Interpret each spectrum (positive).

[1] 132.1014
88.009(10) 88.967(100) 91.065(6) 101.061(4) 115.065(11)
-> Best ion formula, uncertain: C6H14NO2+. Some main peaks are unassigned, so the spectrum may be mixed. RT 4.6 min.

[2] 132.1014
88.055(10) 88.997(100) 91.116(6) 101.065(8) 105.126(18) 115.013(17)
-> Best ion formula, uncertain: C6H14NO2+. This scan alone may not settle the call. Some main peaks are unassigned, so the spectrum may be mixed. RT 4.6 min.

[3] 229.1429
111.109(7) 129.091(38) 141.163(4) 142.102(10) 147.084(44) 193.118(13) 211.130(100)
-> Best ion formula, uncertain: C12H21O4+. This scan alone may not settle the call. RT 4.6 min.

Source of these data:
Mass spectrometer: LTQ Orbitrap Velos (Thermo Scientific)
Run type: pooled QC
Study: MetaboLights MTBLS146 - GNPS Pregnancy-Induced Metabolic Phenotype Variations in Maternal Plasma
Keywords: Homo sapiens
